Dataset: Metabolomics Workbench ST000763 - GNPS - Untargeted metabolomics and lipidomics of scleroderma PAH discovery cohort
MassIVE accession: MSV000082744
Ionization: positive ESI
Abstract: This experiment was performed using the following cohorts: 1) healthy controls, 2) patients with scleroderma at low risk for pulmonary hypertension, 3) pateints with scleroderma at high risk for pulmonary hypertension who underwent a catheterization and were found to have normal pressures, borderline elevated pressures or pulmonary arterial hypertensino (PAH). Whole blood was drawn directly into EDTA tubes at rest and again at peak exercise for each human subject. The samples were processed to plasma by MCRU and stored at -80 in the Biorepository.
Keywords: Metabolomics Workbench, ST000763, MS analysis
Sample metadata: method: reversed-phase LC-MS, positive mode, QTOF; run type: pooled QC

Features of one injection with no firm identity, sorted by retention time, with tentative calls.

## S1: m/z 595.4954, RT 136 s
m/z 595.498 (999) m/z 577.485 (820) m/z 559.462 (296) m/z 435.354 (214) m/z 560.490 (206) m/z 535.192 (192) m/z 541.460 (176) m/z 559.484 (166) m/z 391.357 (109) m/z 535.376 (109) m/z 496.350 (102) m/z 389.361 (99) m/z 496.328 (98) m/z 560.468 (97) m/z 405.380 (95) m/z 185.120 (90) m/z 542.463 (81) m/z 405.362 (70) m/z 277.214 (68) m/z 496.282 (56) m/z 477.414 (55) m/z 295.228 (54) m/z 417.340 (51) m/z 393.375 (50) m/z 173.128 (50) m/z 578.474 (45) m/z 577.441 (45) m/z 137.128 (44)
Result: Ion formula C36H67O6+; adduct and structure open. This scan alone may not settle the call.

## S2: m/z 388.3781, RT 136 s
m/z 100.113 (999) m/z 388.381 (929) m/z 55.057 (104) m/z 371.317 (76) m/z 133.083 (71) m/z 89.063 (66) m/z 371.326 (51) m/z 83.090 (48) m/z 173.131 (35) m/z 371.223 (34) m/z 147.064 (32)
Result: Fragments with one fitting formula: 100.113 C6H14N+. Tentative formulas, best first: C23H50NO3+ (29% of fragment height).

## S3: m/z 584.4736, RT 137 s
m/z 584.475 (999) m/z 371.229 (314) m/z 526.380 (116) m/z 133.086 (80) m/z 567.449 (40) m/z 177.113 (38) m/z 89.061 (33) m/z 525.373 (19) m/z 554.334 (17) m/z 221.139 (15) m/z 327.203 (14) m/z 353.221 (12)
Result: [M+NH4]+ of C30H62O9; a weak lead is CCCCCCCCCCCCCCOCCOCCOCCOCCOCCOCCOCCOCCO or something close to it. Class: Organooxygen compounds.
Chance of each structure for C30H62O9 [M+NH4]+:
  CCCCCCCCCCCCCCOCCOCCOCCOCCOCCOCCOCCOCCO, p=0.39
  CCCCCCCCCCCCC(C)OCCOCCOCCOCCOCCOCCOCCOCCO (in silico), p=0.05
  none of these, p=0.56
Peak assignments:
  584.475 C30H66NO9+ (precursor)
  567.449 C30H63O9+ loss of NH3
  371.229 C16H35O9+
  327.203 C14H31O8+
  221.139 C10H21O5+
  177.113 C8H17O4+
  133.086 C6H13O3+

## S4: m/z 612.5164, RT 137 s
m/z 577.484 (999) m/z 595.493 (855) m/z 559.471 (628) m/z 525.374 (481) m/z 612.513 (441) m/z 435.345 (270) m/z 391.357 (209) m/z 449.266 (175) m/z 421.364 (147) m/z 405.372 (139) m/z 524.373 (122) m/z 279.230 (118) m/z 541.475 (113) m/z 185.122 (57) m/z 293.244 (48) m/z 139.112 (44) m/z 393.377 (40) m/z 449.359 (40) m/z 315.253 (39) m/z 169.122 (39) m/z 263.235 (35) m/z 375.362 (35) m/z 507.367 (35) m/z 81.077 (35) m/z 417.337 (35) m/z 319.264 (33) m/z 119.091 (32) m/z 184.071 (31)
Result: Ion C36H70NO6+, likely [M+NH4]+ of C36H66O6; structure open.
Peak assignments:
  595.493 C36H67O6+ loss of NH3
  577.484 C36H65O5+ loss of H2O + NH3
  559.471 C36H63O4+ loss of 2 H2O + NH3
  405.372 C27H49O2+
  391.357 C26H47O2+
  139.112 C9H15O+

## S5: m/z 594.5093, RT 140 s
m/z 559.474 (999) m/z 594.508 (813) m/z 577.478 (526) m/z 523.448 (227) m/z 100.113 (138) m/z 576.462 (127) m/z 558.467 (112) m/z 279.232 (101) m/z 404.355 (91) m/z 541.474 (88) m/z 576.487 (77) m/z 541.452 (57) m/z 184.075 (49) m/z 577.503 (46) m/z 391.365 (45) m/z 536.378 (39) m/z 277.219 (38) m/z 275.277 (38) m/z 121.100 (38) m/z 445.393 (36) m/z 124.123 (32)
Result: Best ion formula, uncertain: C36H68NO5+. This ion alone may not settle the call.
Peak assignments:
  594.508 C36H68NO5+ (precursor)
  559.474 C36H63O4+ loss of H2O + NH3
  558.467 C36H62O4+•
  404.355 C26H46NO2+
  279.232 C18H31O2+

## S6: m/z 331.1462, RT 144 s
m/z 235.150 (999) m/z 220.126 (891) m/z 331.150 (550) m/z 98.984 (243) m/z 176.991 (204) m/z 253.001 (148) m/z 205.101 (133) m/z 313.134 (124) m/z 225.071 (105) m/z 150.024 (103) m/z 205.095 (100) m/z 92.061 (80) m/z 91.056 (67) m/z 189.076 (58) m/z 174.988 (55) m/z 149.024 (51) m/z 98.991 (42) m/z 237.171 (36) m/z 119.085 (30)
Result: Tentative formulas, best first: C18H20FN2O3+ (56% of fragment height).

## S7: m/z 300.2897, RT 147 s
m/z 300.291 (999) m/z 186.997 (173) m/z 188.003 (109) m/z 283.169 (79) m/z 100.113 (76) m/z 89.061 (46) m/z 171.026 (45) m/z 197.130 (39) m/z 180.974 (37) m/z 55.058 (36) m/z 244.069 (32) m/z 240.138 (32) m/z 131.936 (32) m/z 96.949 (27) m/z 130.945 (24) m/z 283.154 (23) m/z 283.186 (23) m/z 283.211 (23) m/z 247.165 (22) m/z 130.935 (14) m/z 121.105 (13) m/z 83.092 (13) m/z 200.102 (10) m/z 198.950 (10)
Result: Best ion formula, uncertain: C18H38NO2+.

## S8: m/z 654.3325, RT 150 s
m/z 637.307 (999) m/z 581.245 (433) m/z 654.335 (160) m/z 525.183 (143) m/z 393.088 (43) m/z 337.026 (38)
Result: [M+NH4]+ of C33H50O8P2; best candidate, uncertain: CC(C)(C)c1ccc(OP2(=O)OCC3(CO2)COP(=O)(Oc2ccc(C(C)(C)C)cc2C(C)(C)C)OC3)c(C(C)(C)C)c1.
Chance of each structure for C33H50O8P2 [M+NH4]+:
  CC(C)(C)c1ccc(OP2(=O)OCC3(CO2)COP(=O)(Oc2ccc(C(C)(C)C)cc2C(C)(C)C)OC3)c(C(C)(C)C)c1, p=0.63
  none of these, p=0.37
Peak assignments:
  654.335 C33H54NO8P2+ (precursor)
  637.307 C33H51O8P2+ loss of NH3
  581.245 C29H43O8P2+ loss of C4H11N
  525.183 C25H35O8P2+
  393.088 C15H23O8P2+

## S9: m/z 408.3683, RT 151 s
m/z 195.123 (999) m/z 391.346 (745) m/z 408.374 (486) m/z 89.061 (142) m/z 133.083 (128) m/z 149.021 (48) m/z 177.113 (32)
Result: Best ion formula, uncertain: C22H50NO5+. This ion alone may not settle the call.

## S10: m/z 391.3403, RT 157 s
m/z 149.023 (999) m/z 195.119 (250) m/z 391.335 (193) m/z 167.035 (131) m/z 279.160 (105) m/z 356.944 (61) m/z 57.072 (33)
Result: Ion formula C22H47O5+; adduct and structure open. This scan alone may not settle the call.

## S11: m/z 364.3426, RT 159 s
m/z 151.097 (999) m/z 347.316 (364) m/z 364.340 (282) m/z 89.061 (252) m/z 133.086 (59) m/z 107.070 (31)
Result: [M+NH4]+ of C20H42O4; a weak lead is 2-[2-(2-tetradecoxyethoxy)ethoxy]ethanol, CCCCCCCCCCCCCCOCCOCCOCCO or something close to it. Class: Organooxygen compounds.
Chance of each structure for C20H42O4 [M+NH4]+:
  2-[2-(2-tetradecoxyethoxy)ethoxy]ethanol, CCCCCCCCCCCCCCOCCOCCOCCO, p=0.59
  none of these, p=0.41
Peak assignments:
  364.340 C20H46NO4+ (precursor)
  347.316 C20H43O4+ loss of NH3
  151.097 C6H15O4+

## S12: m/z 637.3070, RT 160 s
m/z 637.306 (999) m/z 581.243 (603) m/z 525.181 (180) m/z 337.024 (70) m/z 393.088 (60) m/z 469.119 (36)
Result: Best ion formula, uncertain: C33H51O8P2+. This ion alone may not settle the call.
Peak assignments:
  637.306 C33H51O8P2+ (precursor)
  581.243 C29H43O8P2+ loss of C4H8
  525.181 C25H35O8P2+
  469.119 C21H27O8P2+
  393.088 C15H23O8P2+
  337.024 C11H15O8P2+

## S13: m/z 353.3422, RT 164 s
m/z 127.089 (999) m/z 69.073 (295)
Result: Best ion formula, uncertain: C23H45O2+. This scan alone may not settle the call.

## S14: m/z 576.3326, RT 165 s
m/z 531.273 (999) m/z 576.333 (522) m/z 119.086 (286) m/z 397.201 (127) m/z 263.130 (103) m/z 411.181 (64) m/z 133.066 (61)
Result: Tentative formulas, best first: C35H46NO6+ (91% of fragment height); C28H51NO9P+ (97% of fragment height). If C35H46NO6+: main product ions: 531.273 C33H39O6+, 411.181 C24H27O6+, 397.201 C24H29O5+, 133.066 C9H9O+, 119.086 C9H11+.

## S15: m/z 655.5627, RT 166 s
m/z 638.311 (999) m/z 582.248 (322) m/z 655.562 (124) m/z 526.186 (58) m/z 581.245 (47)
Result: Best ion formula, uncertain: C38H75N2O6+. This ion alone may not settle the call. Much of the strong signal is not assigned to this ion.
